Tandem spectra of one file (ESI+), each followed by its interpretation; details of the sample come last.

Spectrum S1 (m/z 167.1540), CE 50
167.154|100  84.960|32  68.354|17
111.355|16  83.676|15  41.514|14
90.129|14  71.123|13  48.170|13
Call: Composition C10H19N2+; not identified further. A better scan would help confirm this. Much of the strong signal is not assigned to this ion. Elutes at 541 s.

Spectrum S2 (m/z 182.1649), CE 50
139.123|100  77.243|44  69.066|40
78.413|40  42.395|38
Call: Composition C10H20N3+; not identified further. Much of the strong signal is not assigned to this ion. Elutes at 542 s.

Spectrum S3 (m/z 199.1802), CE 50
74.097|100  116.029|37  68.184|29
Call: Likely formula C11H22N2O ([M+H]+, ion C11H23N2O+). Class: Organic carbonic acids and derivatives. A better scan would help confirm this. (p = 0.87). Elutes at 542 s.
Chance of each structure for C11H22N2O [M+H]+: 0.36 3-cyclohexyl-1,1-diethylurea, CCN(CC)C(=O)NC1CCCCC1; 0.64 not listed
Peak formulas, by exact mass: m/z 74.097 C4H12N+ (loss of C7H11NO)

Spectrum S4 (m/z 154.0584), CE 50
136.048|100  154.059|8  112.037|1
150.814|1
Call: Likely formula C4H9N3O2 ([M+Na]+, ion C4H9N3NaO2+). Class: Carboxylic acids and derivatives. (p = 0.83). Elutes at 542 s.
Chance of each structure for C4H9N3O2 [M+Na]+: 0.37 Creatine, CN(CC(=O)O)C(=N)N; 0.03 3-Guanidinopropionic acid, NC(N)=NCCC(=O)O; 0.60 not listed
Peak formulas, by exact mass: m/z 136.048 C4H7N3NaO+ (loss of H2O); m/z 154.059 C4H9N3NaO2+ (precursor)

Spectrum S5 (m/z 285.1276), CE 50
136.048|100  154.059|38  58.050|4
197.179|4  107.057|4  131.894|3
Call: Likely formula C4H9N3O2 ([2M+Na]+, ion C8H18N6NaO4+). This ion alone may not settle the call. (p = 0.78). Elutes at 542 s.
Peak formulas, by exact mass: m/z 136.048 C4H7N3NaO+ (loss of C4H11N3O3); m/z 154.059 C4H9N3NaO2+ (loss of C4H9N3O2)

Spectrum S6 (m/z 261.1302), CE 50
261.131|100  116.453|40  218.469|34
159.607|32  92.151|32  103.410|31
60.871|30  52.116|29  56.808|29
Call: Composition C10H22NaO6+; not identified further. This ion alone may not settle the call. Much of the strong signal is not assigned to this ion. Elutes at 543 s.

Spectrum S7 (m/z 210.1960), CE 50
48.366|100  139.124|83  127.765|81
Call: Composition C12H24N3+; not identified further. A better scan would help confirm this. Much of the strong signal is not assigned to this ion. Elutes at 543 s.

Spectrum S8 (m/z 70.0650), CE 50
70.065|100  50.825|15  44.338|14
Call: Ion formula probably C4H8N+. May be an in-source fragment. Elutes at 543 s.

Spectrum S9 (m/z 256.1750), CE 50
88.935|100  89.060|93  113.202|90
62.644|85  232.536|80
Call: Composition C10H26NO6+; not identified further. This ion alone may not settle the call. Much of the strong signal is not assigned to this ion. Elutes at 543 s.

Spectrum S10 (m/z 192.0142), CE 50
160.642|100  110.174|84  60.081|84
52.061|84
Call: Composition C4H8KN3NaO2+; not identified further. This ion alone may not settle the call. Much of the strong signal is not assigned to this ion. Elutes at 543 s.

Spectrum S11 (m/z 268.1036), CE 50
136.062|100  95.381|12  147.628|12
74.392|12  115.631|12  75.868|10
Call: Composition C10H14N5O4+; not identified further. A better scan would help confirm this. (p = 0.97). Elutes at 543 s.
Chance of each structure for C10H13N5O4 [M+H]+: 0.14 2-(hydroxymethyl)-5-(2-imino-1H-purin-9-yl)oxolane-3,4-diol, N=c1nc2c(c[nH]1)ncn2C1OC(CO)C(O)C1O; 0.04 Adenosine, Nc1ncnc2c1ncn2C1OC(CO)C(O)C1O; 0.03 2-(6-aminopurin-9-yl)oxane-3,4,5-triol, Nc1ncnc2c1ncn2C1OCC(O)C(O)C1O; 0.79 not listed
Peak formulas, by exact mass: m/z 136.062 C5H6N5+ (loss of C5H8O4)

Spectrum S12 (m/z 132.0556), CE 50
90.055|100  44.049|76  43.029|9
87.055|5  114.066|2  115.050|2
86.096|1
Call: Small ions: 44.049 C2H6N+. No formula scored well. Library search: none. The spectrum may be mixed. Elutes at 543 s.

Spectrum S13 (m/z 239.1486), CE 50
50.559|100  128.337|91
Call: Composition C10H23O6+; not identified further. A better scan would help confirm this. Much of the strong signal is not assigned to this ion. Elutes at 544 s.

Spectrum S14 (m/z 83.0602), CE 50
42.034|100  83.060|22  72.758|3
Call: Composition C4H7N2+; not identified further. A better scan would help confirm this. (p = 0.98). Elutes at 544 s.
Peak formulas, by exact mass: m/z 42.034 C2H4N+ (loss of C2H3N); m/z 83.060 C4H7N2+ (precursor)

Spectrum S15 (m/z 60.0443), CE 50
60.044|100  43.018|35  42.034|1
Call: Composition C2H6NO+; not identified further. Class: Carboximidic acids and derivatives. (p = 1.00). Elutes at 544 s.
Peak formulas, by exact mass: m/z 42.034 C2H4N+ (loss of H2O); m/z 43.018 C2H3O+ (loss of NH3); m/z 60.044 C2H6NO+ (precursor)

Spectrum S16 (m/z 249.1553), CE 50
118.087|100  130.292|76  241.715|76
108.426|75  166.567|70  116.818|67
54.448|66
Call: Ion formula probably C9H21N4O4+. A better scan would help confirm this. Much of the strong signal is not assigned to this ion. Elutes at 544 s.

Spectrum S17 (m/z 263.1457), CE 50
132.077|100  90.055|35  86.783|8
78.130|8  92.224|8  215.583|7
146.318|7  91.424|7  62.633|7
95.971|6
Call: Ion formula probably C8H19N6O4+. (p = 0.51). Elutes at 545 s.
Peak formulas, by exact mass: m/z 90.055 C3H8NO2+ (loss of C5H11N5O2); m/z 132.077 C4H10N3O2+ (loss of C4H9N3O2)

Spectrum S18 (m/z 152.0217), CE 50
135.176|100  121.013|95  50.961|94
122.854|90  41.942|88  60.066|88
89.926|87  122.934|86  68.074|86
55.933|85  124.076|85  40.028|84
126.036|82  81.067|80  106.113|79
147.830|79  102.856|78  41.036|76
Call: Composition C4H7KN3O+; not identified further. This ion alone may not settle the call. Much of the strong signal is not assigned to this ion. Elutes at 545 s.

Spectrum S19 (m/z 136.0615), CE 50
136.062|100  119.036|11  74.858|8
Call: Composition C5H6N5+; not identified further. A better scan would help confirm this. (p = 0.96) The spectrum may be mixed. Elutes at 545 s.
Peak formulas, by exact mass: m/z 119.036 C5H3N4+ (loss of NH3); m/z 136.062 C5H6N5+ (precursor)

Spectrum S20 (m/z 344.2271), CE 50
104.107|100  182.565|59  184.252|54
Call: Ion formula probably C14H34NO8+. A better scan would help confirm this. Much of the strong signal is not assigned to this ion. Elutes at 545 s.

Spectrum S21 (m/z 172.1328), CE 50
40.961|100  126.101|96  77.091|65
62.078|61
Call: Composition C9H18NO2+; not identified further. Much of the strong signal is not assigned to this ion. The spectrum may be mixed. Elutes at 545 s.

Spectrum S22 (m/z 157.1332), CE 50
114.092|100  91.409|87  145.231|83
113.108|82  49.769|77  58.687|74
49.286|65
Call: Likely formula C8H16N2O ([M+H]+, ion C8H17N2O+). Much of the strong signal is not assigned to this ion. Elutes at 545 s.

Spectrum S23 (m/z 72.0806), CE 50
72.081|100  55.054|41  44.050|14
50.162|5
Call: Likely formula C4H9N ([M+H]+, ion C4H10N+). (p = 0.88). Elutes at 546 s.
Chance of each structure: 0.22 Pyrrolidine, C1CCNC1 as [M+H]+; 0.03 1-aminobutan-2-ol, CCC(O)CN as [M+H-H2O]+; 0.75 not listed
Peak formulas, by exact mass: m/z 44.050 C2H6N+ (loss of C2H4); m/z 55.054 C4H7+ (loss of NH3); m/z 72.081 C4H10N+ (precursor)

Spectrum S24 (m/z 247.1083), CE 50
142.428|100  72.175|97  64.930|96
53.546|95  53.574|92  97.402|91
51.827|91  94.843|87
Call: Composition C8H20N2NaO3S+; not identified further. A better scan would help confirm this. Much of the strong signal is not assigned to this ion. Elutes at 546 s.

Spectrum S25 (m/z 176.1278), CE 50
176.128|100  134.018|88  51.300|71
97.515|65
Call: Ion formula probably C8H18NO3+. A better scan would help confirm this. Much of the strong signal is not assigned to this ion. The spectrum may be mixed. Elutes at 546 s.

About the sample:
Species: Homo sapiens (uninfected)
MS platform: Thermo Orbitrap Exploris 240
Run details: treatment: vehicle (DMSO); time: 8 h; health: uninfected; material: red blood cells; chromatography: HILIC; Atlantis Premier BEH Z-HILIC (100 x 2.1mm, 1.7um)
Title: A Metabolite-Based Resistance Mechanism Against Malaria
